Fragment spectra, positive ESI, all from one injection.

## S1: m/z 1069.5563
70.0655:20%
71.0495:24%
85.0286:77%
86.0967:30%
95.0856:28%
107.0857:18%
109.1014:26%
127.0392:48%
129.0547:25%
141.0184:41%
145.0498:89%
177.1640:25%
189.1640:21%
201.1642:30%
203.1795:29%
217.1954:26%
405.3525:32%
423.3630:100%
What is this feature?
Fragments with one fitting formula: 145.0498 C6H9O4+, 141.0184 C6H5O4+, 129.0547 C6H9O3+, 127.0392 C6H7O3+, 109.1014 C8H13+, 107.0857 C8H11+, 95.0856 C7H11+, 86.0967 C5H12N+, 85.0286 C4H5O2+, 71.0495 C4H7O+, 70.0655 C4H8N+. Often a marker: 86.0967 (leucine or isoleucine immonium), 70.0655 (proline immonium); isomers are possible. Formula: undetermined. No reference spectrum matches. It comes off at 5.3 min.

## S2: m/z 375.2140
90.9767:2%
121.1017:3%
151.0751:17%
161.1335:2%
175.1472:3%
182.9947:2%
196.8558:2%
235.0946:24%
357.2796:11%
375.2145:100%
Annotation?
Ion C20H32NaO5+, likely [M+Na]+ of C20H32O5; structure open. Estimated probability 0.89. It comes off at 5.3 min.
Peaks: 375.2145 C20H32NaO5+ precursor | 235.0946 C11H16NaO4+ (C9H16O lost) | 161.1335 C12H17+ | 151.0751 C9H11O2+ | 121.1017 C9H13+
Structure candidates for C20H32O5 [M+Na]+, most likely first: Thromboxane A2, CCCCCC(O)C=CC1OC2CC(O2)C1CC=CCCCC(=O)O 25% | not listed 75%

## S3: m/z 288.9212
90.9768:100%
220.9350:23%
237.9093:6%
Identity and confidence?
Reads as inorganic or metal-containing ion. Estimated probability 0.80. It comes off at 5.3 min.

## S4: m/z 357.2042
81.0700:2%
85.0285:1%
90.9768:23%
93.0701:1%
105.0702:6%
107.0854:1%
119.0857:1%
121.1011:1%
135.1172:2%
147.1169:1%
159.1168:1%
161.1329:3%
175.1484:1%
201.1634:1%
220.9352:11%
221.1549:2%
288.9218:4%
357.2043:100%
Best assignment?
Best ion formula, uncertain: C20H30NaO4+. It comes off at 5.4 min.

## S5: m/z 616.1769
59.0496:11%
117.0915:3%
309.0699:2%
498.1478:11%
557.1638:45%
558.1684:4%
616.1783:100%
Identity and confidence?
Fragments with one fitting formula: 117.0915 C6H13O2+, 59.0496 C3H7O+. Formula: undetermined. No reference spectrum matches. It comes off at 5.4 min.

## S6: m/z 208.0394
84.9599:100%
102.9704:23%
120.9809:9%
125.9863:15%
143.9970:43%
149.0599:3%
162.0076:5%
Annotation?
Probably not a sample metabolite as such: calcium adduct ion, CaC7H10N3O2+. Estimated probability 0.80. It comes off at 5.4 min.

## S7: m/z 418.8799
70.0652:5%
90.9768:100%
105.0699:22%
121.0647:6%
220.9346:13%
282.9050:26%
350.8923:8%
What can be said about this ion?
Reads as inorganic or metal-containing ion. Estimated probability 0.80. It comes off at 5.4 min.

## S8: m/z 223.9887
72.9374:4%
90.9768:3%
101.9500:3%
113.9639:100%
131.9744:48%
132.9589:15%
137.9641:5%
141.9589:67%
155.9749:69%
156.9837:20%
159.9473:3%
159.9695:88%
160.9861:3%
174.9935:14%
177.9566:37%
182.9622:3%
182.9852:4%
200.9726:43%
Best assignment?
Reads as inorganic or metal-containing ion. Estimated probability 0.80. It comes off at 5.5 min.

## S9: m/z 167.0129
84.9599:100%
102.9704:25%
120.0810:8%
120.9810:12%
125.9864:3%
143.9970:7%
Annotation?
Reads as inorganic or metal-containing ion. Estimated probability 0.80. It comes off at 5.5 min.

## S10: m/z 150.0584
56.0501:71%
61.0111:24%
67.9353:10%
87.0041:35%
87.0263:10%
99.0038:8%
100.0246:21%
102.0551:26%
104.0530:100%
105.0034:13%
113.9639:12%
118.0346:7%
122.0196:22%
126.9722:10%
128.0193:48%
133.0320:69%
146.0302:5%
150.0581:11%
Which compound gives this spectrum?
[M+H]+ of C5H11NO2S, probably Methionine, CSCCC(N)C(=O)O. Class: Carboxylic acids and derivatives. Estimated probability 0.75. It comes off at 5.5 min.
Peaks: 150.0581 C5H12NO2S+ precursor | 133.0320 C5H9O2S+ (NH3 lost) | 104.0530 C4H10NS+ (CH2O2 lost) | 102.0551 C4H8NO2+ (CH4S lost) | 87.0263 C4H7S+ (CH5NO2 lost) | 61.0111 C2H5S+ (C3H7NO2 lost) | 56.0501 C3H6N+ (C2H6O2S lost)
Structure candidates for C5H11NO2S [M+H]+, most likely first: Methionine, CSCCC(N)C(=O)O 75% | not listed 25%

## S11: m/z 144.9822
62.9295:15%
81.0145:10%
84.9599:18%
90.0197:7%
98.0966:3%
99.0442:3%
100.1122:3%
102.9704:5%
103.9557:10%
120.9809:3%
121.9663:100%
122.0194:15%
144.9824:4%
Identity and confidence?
Reads as inorganic or metal-containing ion. Estimated probability 0.80. It comes off at 5.5 min.

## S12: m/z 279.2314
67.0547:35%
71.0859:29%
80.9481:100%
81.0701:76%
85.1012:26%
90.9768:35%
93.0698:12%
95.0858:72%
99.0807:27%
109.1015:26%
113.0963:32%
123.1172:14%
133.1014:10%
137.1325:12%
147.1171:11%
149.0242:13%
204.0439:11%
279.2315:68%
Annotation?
Best ion formula, uncertain: C18H31O2+. Estimated probability 0.86. It comes off at 5.5 min.
Peaks: 279.2315 C18H31O2+ precursor | 147.1171 C11H15+ (C7H16O2 lost) | 137.1325 C10H17+ (C8H14O2 lost) | 133.1014 C10H13+ (C8H18O2 lost) | 123.1172 C9H15+ (C9H16O2 lost) | 113.0963 C7H13O+ (C11H18O lost) | 109.1015 C8H13+ (C10H18O2 lost) | 99.0807 C6H11O+ (C12H20O lost) | 95.0858 C7H11+ (C11H20O2 lost) | 93.0698 C7H9+ (C11H22O2 lost) | 85.1012 C6H13+ (C12H18O2 lost) | 81.0701 C6H9+ (C12H22O2 lost) | 71.0859 C5H11+ | 67.0547 C5H7+

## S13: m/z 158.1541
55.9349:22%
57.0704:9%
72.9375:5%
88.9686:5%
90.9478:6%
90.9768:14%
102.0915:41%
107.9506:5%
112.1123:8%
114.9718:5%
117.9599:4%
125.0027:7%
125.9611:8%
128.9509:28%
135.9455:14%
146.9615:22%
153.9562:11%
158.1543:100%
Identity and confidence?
Ion C9H20NO+, likely [M+H]+ of C9H19NO; structure open. It comes off at 5.6 min.

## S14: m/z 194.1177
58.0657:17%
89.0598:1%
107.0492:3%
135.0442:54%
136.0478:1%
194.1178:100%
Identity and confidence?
Tentatively (4-carboxyphenyl)methyl-trimethylazanium, C[N+](C)(C)Cc1ccc(C(=O)O)cc1 (C11H16NO2, [M]+). Estimated probability 0.58. It comes off at 5.6 min.
Peaks: 194.1178 C11H16NO2+ precursor | 135.0442 C8H7O2+ (C3H9N lost) | 107.0492 C7H7O+ (C4H9NO lost) | 58.0657 C3H8N+ (C8H8O2 lost)
Structure candidates for C11H16NO2 [M]+, most likely first: (4-carboxyphenyl)methyl-trimethylazanium, C[N+](C)(C)Cc1ccc(C(=O)O)cc1 58% | (3-carboxyphenyl)methyl-trimethylazanium, C[N+](C)(C)Cc1cccc(C(=O)O)c1 6% | not listed 36%

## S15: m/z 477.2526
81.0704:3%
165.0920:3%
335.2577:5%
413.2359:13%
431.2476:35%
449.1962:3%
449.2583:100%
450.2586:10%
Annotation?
Precursor loses CO to 449.2583, CH2O2 to 431.2476, CH2O2 + H2O to 413.2359. Formula: undetermined. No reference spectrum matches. It comes off at 5.6 min.

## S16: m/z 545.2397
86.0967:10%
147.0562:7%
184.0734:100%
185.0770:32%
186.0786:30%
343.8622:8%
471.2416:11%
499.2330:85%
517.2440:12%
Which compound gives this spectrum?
Precursor loses CO to 517.2440. Fragments with one fitting formula: 86.0967 C5H12N+. Ranked ion formulas (unconfirmed): C30H33N4O6+, score 0.25. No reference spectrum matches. It comes off at 5.6 min.

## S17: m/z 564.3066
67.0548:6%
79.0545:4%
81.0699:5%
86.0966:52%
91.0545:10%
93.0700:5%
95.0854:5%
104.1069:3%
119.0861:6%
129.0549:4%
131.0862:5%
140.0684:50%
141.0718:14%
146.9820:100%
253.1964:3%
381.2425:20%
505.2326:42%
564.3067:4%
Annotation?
Probably LPC 20:5, C28H48NO7P, as [M+Na]+. Estimated probability 0.79. It comes off at 5.7 min.
Peaks: 564.3067 C28H48NNaO7P+ precursor | 505.2326 C25H39NaO7P+ (C3H9N lost) | 381.2425 C25H33O3+ (C3H15NNaO4P lost) | 146.9820 C2H5NaO4P+ | 140.0684 C5H11NNaO2+ | 131.0862 C10H11+ | 119.0861 C9H11+ | 95.0854 C7H11+ | 93.0700 C7H9+ | 91.0545 C7H7+ | 86.0966 C5H12N+ | 81.0699 C6H9+ | 67.0548 C5H7+

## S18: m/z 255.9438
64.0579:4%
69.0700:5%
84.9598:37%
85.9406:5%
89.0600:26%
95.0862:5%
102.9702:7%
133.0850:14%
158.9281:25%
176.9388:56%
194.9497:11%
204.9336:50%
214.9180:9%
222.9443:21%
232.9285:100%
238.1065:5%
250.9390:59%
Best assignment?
Reads as inorganic or metal-containing ion. Estimated probability 0.80. It comes off at 5.7 min.

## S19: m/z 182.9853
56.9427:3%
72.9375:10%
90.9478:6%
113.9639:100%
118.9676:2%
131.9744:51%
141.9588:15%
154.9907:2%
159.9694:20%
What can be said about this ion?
Reads as inorganic or metal-containing ion. Estimated probability 0.80. It comes off at 5.7 min.

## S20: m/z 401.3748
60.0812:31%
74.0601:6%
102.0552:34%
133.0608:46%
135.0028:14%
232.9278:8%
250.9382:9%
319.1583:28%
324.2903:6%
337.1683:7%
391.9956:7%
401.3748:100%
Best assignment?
Best ion formula, uncertain: C23H49N2O3+. A better scan would help confirm this. Estimated probability 0.72. It comes off at 5.8 min.
Peaks: 401.3748 C23H49N2O3+ precursor | 324.2903 C20H38NO2+ (C3H11NO lost) | 133.0608 C4H9N2O3+ | 102.0552 C4H8NO2+ | 74.0601 C3H8NO+ | 60.0812 C3H10N+

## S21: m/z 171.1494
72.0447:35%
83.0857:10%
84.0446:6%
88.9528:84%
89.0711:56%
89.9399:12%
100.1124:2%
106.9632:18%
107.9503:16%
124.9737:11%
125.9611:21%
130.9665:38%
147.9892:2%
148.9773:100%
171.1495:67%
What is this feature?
The ion is C9H19N2O+. A better scan would help confirm this. Some main peaks are unassigned, so the spectrum may be mixed. It comes off at 5.8 min.

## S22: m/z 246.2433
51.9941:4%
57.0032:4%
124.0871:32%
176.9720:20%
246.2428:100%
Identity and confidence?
Best ion formula, uncertain: C14H32NO2+. It comes off at 5.8 min.

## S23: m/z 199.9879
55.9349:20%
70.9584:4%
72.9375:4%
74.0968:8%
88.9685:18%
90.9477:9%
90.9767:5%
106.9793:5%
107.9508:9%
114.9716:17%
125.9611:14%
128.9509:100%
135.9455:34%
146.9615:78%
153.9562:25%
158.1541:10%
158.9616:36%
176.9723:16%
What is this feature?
Reads as inorganic or metal-containing ion. Estimated probability 0.80. It comes off at 5.8 min.

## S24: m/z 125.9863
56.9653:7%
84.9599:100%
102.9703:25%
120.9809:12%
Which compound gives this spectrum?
Probably not a sample metabolite as such: calcium adduct ion, CaC3H4NO2+. Estimated probability 0.65. It comes off at 5.8 min.

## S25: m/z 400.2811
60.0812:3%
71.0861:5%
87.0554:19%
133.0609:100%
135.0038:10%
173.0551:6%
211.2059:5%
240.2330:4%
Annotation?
[M+H]+ of C20H37N3O5; probably CCCCCCCCCCCCCC(=O)NCC(=O)NC(CC(N)=O)C(=O)O or a near isomer. Estimated probability 0.71. It comes off at 5.8 min.
Peaks: 240.2330 C15H30NO+ (C5H8N2O4 lost) | 211.2059 C14H27O+ (C6H11N3O4 lost) | 173.0551 C6H9N2O4+ | 135.0038 C2H3N2O5+ | 133.0609 C4H9N2O3+ | 87.0554 C3H7N2O+ | 71.0861 C5H11+
Structure candidates for C20H37N3O5 [M+H]+, most likely first: CCCCCCCCCCCCCC(=O)NCC(=O)NC(CC(N)=O)C(=O)O 71% | not listed 29%
